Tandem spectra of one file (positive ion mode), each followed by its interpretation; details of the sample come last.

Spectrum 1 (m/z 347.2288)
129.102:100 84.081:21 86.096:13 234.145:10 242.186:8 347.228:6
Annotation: [M+H]+ of C15H30N4O5; a weak lead is Lys-Leu-Ser, CC(C)CC(NC(=O)C(N)CCCCN)C(=O)NC(CO)C(=O)O or something close to it. Likely class: Polypeptides. Confidence 0.51. RT 2.3 min.
Peaks:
- 347.228 precursor
- 242.186 C12H24N3O2+
- 234.145 C9H20N3O4+
- 129.102 C6H13N2O+
- 86.096 C5H12N+
- 84.081 C5H10N+
Candidates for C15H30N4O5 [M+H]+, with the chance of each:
- Lys-Leu-Ser, CC(C)CC(NC(=O)C(N)CCCCN)C(=O)NC(CO)C(=O)O 20%
- Lys-Ile-Ser, CCC(C)C(NC(=O)C(N)CCCCN)C(=O)NC(CO)C(=O)O 5%
- something else 75%

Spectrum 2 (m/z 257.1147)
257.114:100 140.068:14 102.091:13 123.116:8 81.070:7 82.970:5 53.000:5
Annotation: Best ion formula, uncertain: C14H18NaO3+. This ion alone may not settle the call. RT 2.6 min.

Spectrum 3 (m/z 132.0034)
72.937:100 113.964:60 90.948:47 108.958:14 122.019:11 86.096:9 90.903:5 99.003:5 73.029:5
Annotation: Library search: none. Formula: undetermined. RT 0.6 min.

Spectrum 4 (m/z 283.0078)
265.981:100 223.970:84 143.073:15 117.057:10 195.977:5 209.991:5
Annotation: [M+H]+ of C11H11BrN2O2; a weak lead is 5-Bromo-tryptophan, NC(Cc1c[nH]c2ccc(Br)cc12)C(=O)O or something close to it. Confidence 0.51. RT 2.8 min.
Peaks:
- 265.981 C11H9BrNO2+
- 223.970 C9H7BrNO+
- 209.991 C9H9BrN+
- 143.073 C10H9N+•
- 117.057 C8H7N+•
Candidates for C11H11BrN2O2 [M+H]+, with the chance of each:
- 5-Bromo-tryptophan, NC(Cc1c[nH]c2ccc(Br)cc12)C(=O)O 22%
- 2-amino-3-(6-bromo-1H-indol-3-yl)propanoic acid, NC(Cc1c[nH]c2cc(Br)ccc12)C(=O)O 18%
- something else 60%

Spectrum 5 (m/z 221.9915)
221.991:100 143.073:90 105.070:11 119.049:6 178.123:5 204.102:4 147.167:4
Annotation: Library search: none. Formula candidates: C10H9BrN+ 0.14. RT 3.1 min.

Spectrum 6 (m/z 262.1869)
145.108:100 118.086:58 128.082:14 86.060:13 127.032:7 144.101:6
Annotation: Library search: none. Formula candidates: C10H24N5O3+ 0.74. Top candidate: [M+H]+ of C10H23N5O3. Under C10H24N5O3+: fragments: 145.108 C5H13N4O+, 144.101 C7H14NO2+, 128.082 C5H10N3O+, 118.086 C5H12NO2+, 86.060 C4H8NO+. RT 0.4 min.

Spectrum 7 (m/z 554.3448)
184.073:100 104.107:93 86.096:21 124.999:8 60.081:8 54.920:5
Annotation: A weak lead: PC 18:0;O, C26H52NO9P, [M+H]+. Confidence 0.93. RT 5.0 min.
Peaks:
- 184.073 C5H15NO4P+
- 124.999 C2H6O4P+
- 104.107 C5H14NO+
- 86.096 C5H12N+
- 60.081 C3H10N+

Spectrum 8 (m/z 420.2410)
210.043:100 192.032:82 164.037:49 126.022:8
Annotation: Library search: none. Formula candidates: C20H38NO6S+ 0.85. Top candidate: [M+H]+ of C20H37NO6S. Under C20H38NO6S+: peaks explained: 210.043 C6H12NO5S+, 192.032 C6H10NO4S+, 164.037 C5H10NO3S+, 126.022 C2H8NO3S+. RT 5.2 min.

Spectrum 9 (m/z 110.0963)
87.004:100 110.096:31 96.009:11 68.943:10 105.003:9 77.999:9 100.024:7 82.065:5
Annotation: The ion is C7H12N+. This ion alone may not settle the call. Much of the strong signal is not assigned to this ion. RT 0.6 min.

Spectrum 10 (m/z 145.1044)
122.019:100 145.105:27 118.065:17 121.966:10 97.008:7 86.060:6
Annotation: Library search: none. Formula: undetermined. RT 0.9 min.

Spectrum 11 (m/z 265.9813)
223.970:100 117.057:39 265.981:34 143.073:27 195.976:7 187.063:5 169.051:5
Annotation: Best ion formula, uncertain: C11H9BrNO2+. This scan alone may not settle the call. Confidence 0.79. RT 2.8 min.
Peaks:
- 265.981 precursor
- 223.970 C9H7BrNO+
- 195.976 C8H7BrN+
- 143.073 C10H9N+•
- 117.057 C8H7N+•

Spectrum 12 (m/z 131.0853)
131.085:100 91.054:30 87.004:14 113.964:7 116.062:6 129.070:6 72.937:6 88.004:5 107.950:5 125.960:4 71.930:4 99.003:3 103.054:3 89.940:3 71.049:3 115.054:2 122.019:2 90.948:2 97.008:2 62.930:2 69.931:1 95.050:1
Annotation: The ion is C10H11+. RT 4.5 min.

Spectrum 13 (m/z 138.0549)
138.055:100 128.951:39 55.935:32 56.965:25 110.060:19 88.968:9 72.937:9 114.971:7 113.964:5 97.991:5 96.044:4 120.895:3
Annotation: The ion is C7H8NO2+. This scan alone may not settle the call. RT 3.1 min.

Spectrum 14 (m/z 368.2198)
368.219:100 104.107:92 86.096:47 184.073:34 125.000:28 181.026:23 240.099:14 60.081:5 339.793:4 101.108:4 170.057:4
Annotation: C16H35NO6P+; most likely C16H34NO6P as [M+H]+. No structure assigned. Confidence 0.75. RT 3.9 min.
Peaks:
- 368.219 precursor
- 240.099 C8H19NO5P+
- 184.073 C5H15NO4P+
- 181.026 C5H10O5P+
- 170.057 C4H13NO4P+
- 125.000 C2H6O4P+
- 104.107 C5H14NO+
- 86.096 C5H12N+
- 60.081 C3H10N+

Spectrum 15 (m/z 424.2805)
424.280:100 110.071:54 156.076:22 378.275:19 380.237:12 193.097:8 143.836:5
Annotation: C22H38N3O5+; most likely C22H37N3O5 as [M+H]+. No structure assigned. Likely class: Carboxylic acids and derivatives. Confidence 0.89. RT 3.6 min.
Peaks:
- 424.280 precursor
- 378.275 C21H36N3O3+
- 193.097 C10H13N2O2+
- 156.076 C6H10N3O2+
- 110.071 C5H8N3+
Candidates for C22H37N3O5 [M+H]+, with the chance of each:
- O=C(O)CCCCCCCCCCCCCCC(=O)NC(Cc1cnc[nH]1)C(=O)O (in silico) 20%
- something else 80%

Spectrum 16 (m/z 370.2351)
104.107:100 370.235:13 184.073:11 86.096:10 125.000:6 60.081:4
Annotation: A weak lead: LPC O-8:0, C16H36NO6P, [M+H]+. Confidence 0.74. RT 3.9 min.
Peaks:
- 370.235 precursor
- 184.073 C5H15NO4P+
- 125.000 C2H6O4P+
- 104.107 C5H14NO+
- 86.096 C5H12N+
- 60.081 C3H10N+

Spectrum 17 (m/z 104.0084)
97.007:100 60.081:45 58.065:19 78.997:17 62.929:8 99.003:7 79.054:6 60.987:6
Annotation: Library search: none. Formula: undetermined. RT 0.6 min.

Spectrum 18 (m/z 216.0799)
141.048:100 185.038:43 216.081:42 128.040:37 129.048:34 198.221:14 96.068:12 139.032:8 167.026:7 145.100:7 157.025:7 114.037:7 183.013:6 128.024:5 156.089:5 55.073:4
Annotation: Tentatively Ovothiol B, CNC(Cc1c(S)ncn1C)C(=O)O (C8H13N3O2S, [M+H]+). Likely class: Carboxylic acids and derivatives. Confidence 0.55. RT 4.7 min.
Peaks:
- 216.081 precursor
- 185.038 C7H9N2O2S+
- 167.026 C7H7N2OS+
- 141.048 C6H9N2S+
- 139.032 C6H7N2S+
- 129.048 C5H9N2S+
- 114.037 C5H8NS+
Candidates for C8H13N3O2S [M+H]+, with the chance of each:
- Ovothiol B, CNC(Cc1c(S)ncn1C)C(=O)O 55%
- something else 45%

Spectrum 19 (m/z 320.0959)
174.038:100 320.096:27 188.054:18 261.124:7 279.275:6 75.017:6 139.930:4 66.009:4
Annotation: [M+Na]+ of C11H15N5O5; a weak lead is 2-O-Methylguanosine, COC1C(O)C(CO)OC1n1cnc2c(=O)[nH]c(N)nc21 or something close to it. Confidence 0.59. RT 0.5 min.
Peaks:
- 320.096 precursor
- 188.054 C6H7N5NaO+
- 174.038 C5H5N5NaO+
Candidates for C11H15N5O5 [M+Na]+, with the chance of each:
- 2-O-Methylguanosine, COC1C(O)C(CO)OC1n1cnc2c(=O)[nH]c(N)nc21 24%
- CC1(O)C(O)C(CO)OC1n1cnc2c(=O)[nH]c(N)nc21 11%
- 3'-O-Methylguanosine, COC1C(CO)OC(n2cnc3c(=O)nc(N)[nH]c32)C1O 8%
- something else 57%

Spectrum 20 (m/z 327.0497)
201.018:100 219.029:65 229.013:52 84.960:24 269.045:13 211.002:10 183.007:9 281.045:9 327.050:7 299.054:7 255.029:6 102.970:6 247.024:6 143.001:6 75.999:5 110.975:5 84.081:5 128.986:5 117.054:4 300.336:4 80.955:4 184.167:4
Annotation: Reads as metal adduct ion. Confidence 0.68. RT 0.5 min.

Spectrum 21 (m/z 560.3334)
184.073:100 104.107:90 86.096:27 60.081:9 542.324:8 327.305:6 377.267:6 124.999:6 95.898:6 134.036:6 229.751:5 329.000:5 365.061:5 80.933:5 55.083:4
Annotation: C28H51NO8P+; most likely C28H50NO8P as [M+H]+. No structure assigned. Likely class: Glycerophospholipids. Confidence 0.96. RT 5.4 min.
Peaks:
- 542.324 C28H49NO7P+
- 327.305 C24H39+
- 184.073 C5H15NO4P+
- 124.999 C2H6O4P+
- 104.107 C5H14NO+
- 86.096 C5H12N+
- 60.081 C3H10N+

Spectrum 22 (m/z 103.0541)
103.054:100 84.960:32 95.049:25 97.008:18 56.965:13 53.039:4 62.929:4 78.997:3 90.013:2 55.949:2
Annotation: Best ion formula, uncertain: C8H7+. This ion alone may not settle the call. RT 3.3 min.

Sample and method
Source given for the study: environmental samples
Instrument: Q Exactive
Sample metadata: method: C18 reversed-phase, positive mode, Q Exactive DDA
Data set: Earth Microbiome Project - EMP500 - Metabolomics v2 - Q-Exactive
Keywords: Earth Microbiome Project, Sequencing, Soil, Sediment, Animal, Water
